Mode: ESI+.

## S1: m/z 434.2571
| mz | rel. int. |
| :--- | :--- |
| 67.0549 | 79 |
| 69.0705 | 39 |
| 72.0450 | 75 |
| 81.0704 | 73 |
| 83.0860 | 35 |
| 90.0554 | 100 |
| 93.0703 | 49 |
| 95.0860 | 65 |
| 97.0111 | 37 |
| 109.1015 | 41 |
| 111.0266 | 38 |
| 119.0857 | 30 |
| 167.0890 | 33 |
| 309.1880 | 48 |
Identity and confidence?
Best ion formula, uncertain: C21H40NO6S+. It comes off at 450 s.
Fragment ions: 67.0549 = C5H7+ | 69.0705 = C5H9+ | 72.0450 = C3H6NO+ | 81.0704 = C6H9+ | 83.0860 = C6H11+ | 90.0554 = C3H8NO2+ | 93.0703 = C7H9+ | 95.0860 = C7H11+ | 97.0111 = C5H5S+ | 109.1015 = C8H13+ | 111.0266 = C6H7S+ | 119.0857 = C9H11+ | 167.0890 = C10H15S+

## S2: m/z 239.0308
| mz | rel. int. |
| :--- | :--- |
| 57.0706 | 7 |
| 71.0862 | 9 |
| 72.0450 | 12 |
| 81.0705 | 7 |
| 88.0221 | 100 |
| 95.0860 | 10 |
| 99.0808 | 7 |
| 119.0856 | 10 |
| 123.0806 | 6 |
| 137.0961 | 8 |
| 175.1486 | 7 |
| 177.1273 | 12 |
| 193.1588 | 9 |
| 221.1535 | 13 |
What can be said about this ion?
Formula candidates: C10H11N2OS2+ (64% of fragment height). The first would be C10H10N2OS2 as [M+H]+. Under C10H11N2OS2+: assigned ions: 119.0856 C9H11+, 88.0221 C3H6NS+, 81.0705 C6H9+, 72.0450 C3H6NO+. It comes off at 447 s.

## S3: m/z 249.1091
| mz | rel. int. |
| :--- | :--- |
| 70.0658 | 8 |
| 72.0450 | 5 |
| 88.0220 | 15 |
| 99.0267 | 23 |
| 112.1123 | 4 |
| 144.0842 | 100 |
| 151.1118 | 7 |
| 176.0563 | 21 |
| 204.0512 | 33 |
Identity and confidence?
Formula candidates: C10H21N2OS2+ (100% of fragment height). The first would be C10H20N2OS2 as [M+H]+. Under C10H21N2OS2+: fragments: 204.0512 C8H14NOS2+, 176.0563 C7H14NS2+, 151.1118 C10H15O+, 144.0842 C7H14NS+, 99.0267 C5H7S+, 88.0220 C3H6NS+, 72.0450 C3H6NO+, 70.0658 C4H8N+. Mass differences fit C2H7N to 204.0512. It comes off at 455 s.

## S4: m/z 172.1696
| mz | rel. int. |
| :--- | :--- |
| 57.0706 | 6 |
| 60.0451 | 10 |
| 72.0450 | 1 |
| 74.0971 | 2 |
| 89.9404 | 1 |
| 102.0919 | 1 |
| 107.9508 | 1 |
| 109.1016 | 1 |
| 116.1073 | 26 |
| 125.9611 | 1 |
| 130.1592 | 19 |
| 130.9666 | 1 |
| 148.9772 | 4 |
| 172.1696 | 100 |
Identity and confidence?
Tentatively N,N-Dibutylacetamide, CCCCN(CCCC)C(C)=O (C10H21NO, [M+H]+). Likely class: Carboxylic acids and derivatives. It comes off at 458 s.
Fragment ions: 57.0706 = C4H9+ | 60.0451 = C2H6NO+ | 72.0450 = C3H6NO+ | 74.0971 = C4H12N+ | 109.1016 = C8H13+ | 116.1073 = C6H14NO+ | 130.1592 = C8H20N+ | 172.1696 = precursor
Ranked candidates for C10H21NO [M+H]+: N,N-Dibutylacetamide, CCCCN(CCCC)C(C)=O: 0.66 | none of these: 0.34

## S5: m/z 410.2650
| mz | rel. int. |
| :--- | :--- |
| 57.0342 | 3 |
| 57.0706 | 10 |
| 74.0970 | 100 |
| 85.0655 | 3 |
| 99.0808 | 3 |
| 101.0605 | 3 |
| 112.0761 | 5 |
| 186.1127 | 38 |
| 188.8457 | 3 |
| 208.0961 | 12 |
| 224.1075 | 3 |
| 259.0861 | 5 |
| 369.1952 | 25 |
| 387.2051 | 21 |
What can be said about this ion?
Formula candidates: C21H36N3O5+ (55% of fragment height). Low-mass fragments fit 74.0970 C4H12N+, 57.0706 C4H9+. It comes off at 447 s.

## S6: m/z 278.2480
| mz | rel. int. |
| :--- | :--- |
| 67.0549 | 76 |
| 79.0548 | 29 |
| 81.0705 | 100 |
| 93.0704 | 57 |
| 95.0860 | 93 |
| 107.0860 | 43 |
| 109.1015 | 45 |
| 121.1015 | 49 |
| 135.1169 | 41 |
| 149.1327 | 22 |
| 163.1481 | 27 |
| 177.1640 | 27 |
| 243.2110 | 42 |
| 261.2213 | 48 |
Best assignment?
A weak lead: FA 18:3 amide, C18H31NO, [M+H]+. It comes off at 457 s.
Fragment ions: 67.0549 = C5H7+ | 79.0548 = C6H7+ | 81.0705 = C6H9+ | 93.0704 = C7H9+ | 95.0860 = C7H11+ | 107.0860 = C8H11+ | 109.1015 = C8H13+ | 121.1015 = C9H13+ | 135.1169 = C10H15+ | 149.1327 = C11H17+ | 163.1481 = C12H19+ | 177.1640 = C13H21+ | 243.2110 = C18H27+ | 261.2213 = C18H29O+

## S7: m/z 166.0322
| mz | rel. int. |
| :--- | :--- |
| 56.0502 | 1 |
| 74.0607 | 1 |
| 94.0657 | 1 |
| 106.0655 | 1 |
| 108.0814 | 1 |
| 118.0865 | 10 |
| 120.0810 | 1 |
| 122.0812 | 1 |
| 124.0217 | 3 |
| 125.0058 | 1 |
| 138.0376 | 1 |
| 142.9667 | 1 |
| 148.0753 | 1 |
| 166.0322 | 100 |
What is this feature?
Mass differences fit C2H2O to 124.0217. Low-mass fragments fit 106.0655 C7H8N+, 94.0657 C6H8N+. It comes off at 462 s.

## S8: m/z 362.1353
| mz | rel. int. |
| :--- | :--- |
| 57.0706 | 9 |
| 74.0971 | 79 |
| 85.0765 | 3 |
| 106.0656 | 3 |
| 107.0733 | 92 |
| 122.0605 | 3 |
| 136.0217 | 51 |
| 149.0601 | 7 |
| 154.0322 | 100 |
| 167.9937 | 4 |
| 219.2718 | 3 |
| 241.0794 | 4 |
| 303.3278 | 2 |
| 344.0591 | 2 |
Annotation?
Formula candidates: C18H24N3OS2+ (76% of fragment height). The first would be C18H23N3OS2 as [M+H]+. Under C18H24N3OS2+: fragment formulas: 241.0794 C14H13N2S+, 154.0322 C7H8NOS+, 136.0217 C7H6NS+, 74.0971 C4H12N+, 57.0706 C4H9+. It comes off at 458 s.

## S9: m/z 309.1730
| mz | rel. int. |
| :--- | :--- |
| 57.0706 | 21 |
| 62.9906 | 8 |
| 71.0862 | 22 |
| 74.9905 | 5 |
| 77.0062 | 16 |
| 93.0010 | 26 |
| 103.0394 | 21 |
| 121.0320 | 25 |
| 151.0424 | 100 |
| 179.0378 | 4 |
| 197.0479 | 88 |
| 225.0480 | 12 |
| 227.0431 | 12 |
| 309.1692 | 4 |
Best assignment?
Formula candidates: C14H29O5S+ (75% of fragment height); C17H26ClN2O+ (42% of fragment height). The first would be C14H28O5S as [M+H]+. Under C14H29O5S+: fragment formulas: 197.0479 C6H13O5S+, 151.0424 C5H11O3S+, 121.0320 C4H9O2S+, 103.0394 C4H7O3+, 93.0010 C2H5O2S+, 77.0062 C2H5OS+, 74.9905 C2H3OS+, 71.0862 C5H11+, 62.9906 CH3OS+, 57.0706 C4H9+. It comes off at 453 s.

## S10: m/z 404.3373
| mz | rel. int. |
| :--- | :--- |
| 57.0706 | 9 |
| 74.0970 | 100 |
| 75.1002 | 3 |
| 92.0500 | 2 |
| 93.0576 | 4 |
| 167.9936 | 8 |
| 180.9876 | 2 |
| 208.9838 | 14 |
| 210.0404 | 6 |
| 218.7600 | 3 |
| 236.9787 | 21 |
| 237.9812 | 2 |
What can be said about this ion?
Best ion formula, uncertain: C22H46NO5+. It comes off at 461 s.
Fragment ions: 57.0706 = C4H9+ | 74.0970 = C4H12N+

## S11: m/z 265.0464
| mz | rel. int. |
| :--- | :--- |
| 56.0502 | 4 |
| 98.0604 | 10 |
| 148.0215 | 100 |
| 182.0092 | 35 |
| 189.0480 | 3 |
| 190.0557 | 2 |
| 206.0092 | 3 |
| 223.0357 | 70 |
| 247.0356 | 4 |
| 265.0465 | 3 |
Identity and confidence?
C12H13N2OS2+; most likely C12H12N2OS2 as [M+H]+. No structure assigned. It comes off at 454 s.
Fragment ions: 98.0604 = C5H8NO+ | 148.0215 = C8H6NS+ | 182.0092 = C8H8NS2+ | 223.0357 = C10H11N2S2+ | 247.0356 = C12H11N2S2+ | 265.0465 = precursor

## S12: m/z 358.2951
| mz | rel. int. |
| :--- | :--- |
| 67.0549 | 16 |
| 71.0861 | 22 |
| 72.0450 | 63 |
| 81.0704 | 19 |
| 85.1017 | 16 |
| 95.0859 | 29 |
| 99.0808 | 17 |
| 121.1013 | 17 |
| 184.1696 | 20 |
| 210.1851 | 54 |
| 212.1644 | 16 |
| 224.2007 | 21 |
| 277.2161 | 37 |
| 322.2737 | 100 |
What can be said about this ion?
The ion is C20H40NO4+. It comes off at 449 s.
Fragment ions: 67.0549 = C5H7+ | 71.0861 = C5H11+ | 72.0450 = C3H6NO+ | 81.0704 = C6H9+ | 85.1017 = C6H13+ | 95.0859 = C7H11+ | 99.0808 = C6H11O+ | 121.1013 = C9H13+ | 184.1696 = C11H22NO+ | 210.1851 = C13H24NO+ | 212.1644 = C12H22NO2+ | 224.2007 = C14H26NO+ | 277.2161 = C18H29O2+

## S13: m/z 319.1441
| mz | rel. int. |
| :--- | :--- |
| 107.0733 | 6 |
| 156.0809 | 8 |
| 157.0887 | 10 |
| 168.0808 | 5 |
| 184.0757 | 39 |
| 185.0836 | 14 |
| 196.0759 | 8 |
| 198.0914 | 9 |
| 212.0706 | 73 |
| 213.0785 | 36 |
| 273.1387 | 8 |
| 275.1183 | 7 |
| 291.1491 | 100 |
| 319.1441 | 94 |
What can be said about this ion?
Mass differences fit CO to 291.1491. Low-mass fragments fit 156.0809 C11H10N+. It comes off at 458 s.

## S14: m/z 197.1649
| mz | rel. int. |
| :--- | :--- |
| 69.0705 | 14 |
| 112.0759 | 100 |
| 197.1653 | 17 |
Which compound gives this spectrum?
Likely di(piperidin-1-yl)methanone, O=C(N1CCCCC1)N1CCCCC1 (C11H20N2O, [M+H]+). It comes off at 447 s.
Fragment ions: 69.0705 = C5H9+ | 112.0759 = C6H10NO+ (piece *C(=O)N1CCCCC1) | 197.1653 = precursor
Ranked candidates for C11H20N2O [M+H]+: di(piperidin-1-yl)methanone, O=C(N1CCCCC1)N1CCCCC1: 0.75 | none of these: 0.25

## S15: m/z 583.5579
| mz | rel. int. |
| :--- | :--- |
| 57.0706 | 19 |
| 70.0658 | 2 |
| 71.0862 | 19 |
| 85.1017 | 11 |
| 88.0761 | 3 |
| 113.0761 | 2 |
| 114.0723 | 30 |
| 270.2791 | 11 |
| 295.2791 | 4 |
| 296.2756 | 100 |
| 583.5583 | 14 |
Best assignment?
Low-mass fragments fit 85.1017 C6H13+, 71.0862 C5H11+. It comes off at 448 s.

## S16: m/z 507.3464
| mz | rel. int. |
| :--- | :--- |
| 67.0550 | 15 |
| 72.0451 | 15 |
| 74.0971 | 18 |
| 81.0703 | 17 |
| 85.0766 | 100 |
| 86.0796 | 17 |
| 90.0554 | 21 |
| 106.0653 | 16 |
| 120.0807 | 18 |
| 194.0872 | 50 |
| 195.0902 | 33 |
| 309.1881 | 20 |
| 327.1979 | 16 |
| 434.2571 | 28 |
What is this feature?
Low-mass fragments fit 120.0807 C8H10N+, 106.0653 C7H8N+, 90.0554 C3H8NO2+, 85.0766 C4H9N2+, 81.0703 C6H9+, 74.0971 C4H12N+. Commonly read as 120.0807 (phenylalanine immonium), though other structures fit. It comes off at 451 s.

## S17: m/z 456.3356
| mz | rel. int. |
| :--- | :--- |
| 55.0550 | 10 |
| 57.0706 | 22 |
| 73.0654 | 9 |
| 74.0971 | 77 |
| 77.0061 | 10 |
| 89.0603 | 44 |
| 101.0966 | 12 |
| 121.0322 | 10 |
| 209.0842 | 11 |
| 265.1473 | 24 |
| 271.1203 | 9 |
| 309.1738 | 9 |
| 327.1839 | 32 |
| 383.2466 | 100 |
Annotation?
Low-mass fragments fit 101.0966 C6H13O+, 89.0603 C4H9O2+, 74.0971 C4H12N+, 73.0654 C4H9O+. Commonly read as 89.0603 (polyethylene glycol unit), though other structures fit. It comes off at 462 s.

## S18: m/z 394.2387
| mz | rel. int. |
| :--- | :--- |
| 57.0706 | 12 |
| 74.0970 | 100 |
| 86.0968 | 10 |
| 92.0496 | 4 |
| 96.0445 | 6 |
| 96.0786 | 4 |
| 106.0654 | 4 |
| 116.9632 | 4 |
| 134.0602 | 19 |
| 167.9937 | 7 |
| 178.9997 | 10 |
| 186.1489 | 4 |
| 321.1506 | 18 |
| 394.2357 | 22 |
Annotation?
Low-mass fragments fit 134.0602 C8H8NO+, 96.0445 C5H6NO+, 86.0968 C5H12N+, 74.0970 C4H12N+. It comes off at 465 s.

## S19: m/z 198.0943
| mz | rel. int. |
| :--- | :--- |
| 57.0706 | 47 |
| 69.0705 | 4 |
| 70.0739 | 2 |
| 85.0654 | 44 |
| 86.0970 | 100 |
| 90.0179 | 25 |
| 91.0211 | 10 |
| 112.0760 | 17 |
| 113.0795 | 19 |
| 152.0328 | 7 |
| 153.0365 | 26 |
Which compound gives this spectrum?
Mass differences fit C2H7N to 153.0365. Low-mass fragments fit 112.0760 C6H10NO+, 86.0970 C5H12N+, 85.0654 C5H9O+. Commonly read as 86.0970 (leucine or isoleucine immonium), though other structures fit. It comes off at 453 s.

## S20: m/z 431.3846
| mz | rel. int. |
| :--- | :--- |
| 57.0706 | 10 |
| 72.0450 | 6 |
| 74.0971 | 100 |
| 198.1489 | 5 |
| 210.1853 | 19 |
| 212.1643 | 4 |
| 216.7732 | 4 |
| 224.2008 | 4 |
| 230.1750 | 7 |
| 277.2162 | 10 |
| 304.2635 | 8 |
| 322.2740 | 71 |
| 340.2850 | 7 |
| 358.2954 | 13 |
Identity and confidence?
Low-mass fragments fit 74.0971 C4H12N+, 72.0450 C3H6NO+, 57.0706 C4H9+. It comes off at 456 s.

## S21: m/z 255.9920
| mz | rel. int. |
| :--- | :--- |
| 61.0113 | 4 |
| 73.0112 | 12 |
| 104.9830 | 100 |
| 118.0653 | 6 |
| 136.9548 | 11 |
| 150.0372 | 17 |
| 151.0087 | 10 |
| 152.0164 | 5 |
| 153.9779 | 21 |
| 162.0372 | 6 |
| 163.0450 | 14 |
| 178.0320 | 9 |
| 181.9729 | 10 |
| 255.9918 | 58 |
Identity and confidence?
Best ion formula, uncertain: C10H10NOS3+. It comes off at 446 s.
Fragment ions: 61.0113 = C2H5S+ | 73.0112 = C3H5S+ | 104.9830 = C3H5S2+ | 118.0653 = C8H8N+ | 150.0372 = C8H8NS+ | 151.0087 = C7H5NOS+• | 152.0164 = C7H6NOS+ | 153.9779 = C6H4NS2+ | 162.0372 = C9H8NS+ | 163.0450 = C9H9NS+• | 178.0320 = C9H8NOS+ | 181.9729 = C7H4NOS2+ | 255.9918 = precursor

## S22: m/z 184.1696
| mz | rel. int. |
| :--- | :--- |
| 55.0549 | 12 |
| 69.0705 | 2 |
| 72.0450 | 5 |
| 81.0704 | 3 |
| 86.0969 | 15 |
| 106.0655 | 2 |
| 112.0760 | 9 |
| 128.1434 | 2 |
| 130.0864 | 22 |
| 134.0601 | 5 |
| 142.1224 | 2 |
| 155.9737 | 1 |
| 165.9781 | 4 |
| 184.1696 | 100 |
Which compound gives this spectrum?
C11H22NO+; most likely C11H21NO as [M+H]+. No structure assigned. It comes off at 454 s.
Fragment ions: 55.0549 = C4H7+ | 69.0705 = C5H9+ | 72.0450 = C3H6NO+ | 81.0704 = C6H9+ | 86.0969 = C5H12N+ | 112.0760 = C6H10NO+ | 128.1434 = C8H18N+ | 142.1224 = C8H16NO+ | 184.1696 = precursor

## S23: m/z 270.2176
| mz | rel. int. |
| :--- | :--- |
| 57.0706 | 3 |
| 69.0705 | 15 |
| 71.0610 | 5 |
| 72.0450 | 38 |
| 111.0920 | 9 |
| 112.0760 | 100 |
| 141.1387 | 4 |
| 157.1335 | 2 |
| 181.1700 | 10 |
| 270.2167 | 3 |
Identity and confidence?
Best ion formula, uncertain: C14H28N3O2+. It comes off at 447 s.
Fragment ions: 69.0705 = C5H9+ | 71.0610 = C3H7N2+ | 72.0450 = C3H6NO+ | 111.0920 = C6H11N2+ | 112.0760 = C6H10NO+ | 141.1387 = C8H17N2+ | 181.1700 = C11H21N2+ | 270.2167 = precursor

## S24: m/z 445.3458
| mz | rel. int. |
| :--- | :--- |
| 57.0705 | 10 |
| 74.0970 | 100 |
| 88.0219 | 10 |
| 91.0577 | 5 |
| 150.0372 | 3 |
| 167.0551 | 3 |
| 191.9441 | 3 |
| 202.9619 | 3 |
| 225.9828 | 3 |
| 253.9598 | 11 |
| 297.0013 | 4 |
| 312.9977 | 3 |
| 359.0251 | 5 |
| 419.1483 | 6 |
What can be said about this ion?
Formula candidates: C24H49N2O3S+ (45% of fragment height). Low-mass fragments fit 74.0970 C4H12N+, 57.0705 C4H9+. It comes off at 451 s.

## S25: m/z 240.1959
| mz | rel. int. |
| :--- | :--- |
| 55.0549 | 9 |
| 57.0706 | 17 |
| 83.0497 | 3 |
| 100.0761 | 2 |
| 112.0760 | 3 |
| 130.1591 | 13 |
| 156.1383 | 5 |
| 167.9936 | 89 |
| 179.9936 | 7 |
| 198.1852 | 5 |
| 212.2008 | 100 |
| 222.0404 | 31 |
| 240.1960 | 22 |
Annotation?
Best ion formula, uncertain: C14H26NO2+. It comes off at 463 s.
Fragment ions: 55.0549 = C4H7+ | 57.0706 = C4H9+ | 130.1591 = C8H20N+ | 156.1383 = C9H18NO+ | 198.1852 = C12H24NO+ | 212.2008 = C13H26NO+ | 240.1960 = precursor

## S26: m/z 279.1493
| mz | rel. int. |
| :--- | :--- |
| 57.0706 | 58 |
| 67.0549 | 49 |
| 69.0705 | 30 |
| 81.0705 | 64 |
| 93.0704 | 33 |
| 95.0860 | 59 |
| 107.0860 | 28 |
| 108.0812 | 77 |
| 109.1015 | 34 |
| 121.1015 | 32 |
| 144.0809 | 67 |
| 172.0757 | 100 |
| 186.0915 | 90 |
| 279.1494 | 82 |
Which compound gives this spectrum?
C18H19N2O+; most likely C18H18N2O as [M+H]+. No structure assigned. It comes off at 459 s.
Fragment ions: 57.0706 = C4H9+ | 67.0549 = C5H7+ | 69.0705 = C5H9+ | 81.0705 = C6H9+ | 93.0704 = C7H9+ | 95.0860 = C7H11+ | 107.0860 = C8H11+ | 108.0812 = C7H10N+ | 109.1015 = C8H13+ | 121.1015 = C9H13+ | 144.0809 = C10H10N+ | 172.0757 = C11H10NO+ | 186.0915 = C12H12NO+ | 279.1494 = precursor

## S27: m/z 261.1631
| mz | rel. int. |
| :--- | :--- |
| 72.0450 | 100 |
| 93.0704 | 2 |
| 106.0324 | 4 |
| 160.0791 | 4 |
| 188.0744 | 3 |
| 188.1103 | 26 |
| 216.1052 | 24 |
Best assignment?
Formula candidates: C12H25N2O2S+ (71% of fragment height). The first would be C12H24N2O2S as [M+H]+. Under C12H25N2O2S+: main product ions: 216.1052 C10H18NO2S+, 188.1103 C9H18NOS+, 72.0450 C3H6NO+. Mass differences fit C2H7N to 216.1052. It comes off at 450 s.

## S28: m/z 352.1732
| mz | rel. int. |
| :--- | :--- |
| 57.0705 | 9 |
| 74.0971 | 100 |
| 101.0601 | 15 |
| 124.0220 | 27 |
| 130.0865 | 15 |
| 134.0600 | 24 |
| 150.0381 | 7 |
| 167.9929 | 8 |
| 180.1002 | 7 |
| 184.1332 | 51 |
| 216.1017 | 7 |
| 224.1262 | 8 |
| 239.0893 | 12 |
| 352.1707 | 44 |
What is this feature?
Low-mass fragments fit 134.0600 C8H8NO+, 130.0865 C6H12NO2+, 101.0601 C5H9O2+, 74.0971 C4H12N+, 57.0705 C4H9+. It comes off at 453 s.

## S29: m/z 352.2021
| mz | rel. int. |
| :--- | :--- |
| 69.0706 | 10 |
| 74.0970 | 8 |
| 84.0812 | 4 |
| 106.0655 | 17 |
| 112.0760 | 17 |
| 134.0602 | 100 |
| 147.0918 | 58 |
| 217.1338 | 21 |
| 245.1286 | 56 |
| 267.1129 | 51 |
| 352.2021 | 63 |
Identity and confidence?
C21H26N3O2+; most likely C21H25N3O2 as [M+H]+. No structure assigned. It comes off at 460 s.
Fragment ions: 69.0706 = C5H9+ | 74.0970 = C4H12N+ | 106.0655 = C7H8N+ | 112.0760 = C6H10NO+ | 134.0602 = C8H8NO+ | 147.0918 = C9H11N2+ | 217.1338 = C13H17N2O+ | 245.1286 = C14H17N2O2+ | 267.1129 = C16H15N2O2+ | 352.2021 = precursor

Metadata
Instrument: Q Exactive HF
Preparation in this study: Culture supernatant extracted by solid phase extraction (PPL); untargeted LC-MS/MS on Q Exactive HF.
Extract: solid phase extraction (PPL)
Material: culture supernatant
Dataset: Iron Oxidizing Bacteria Exo-Metabolomics
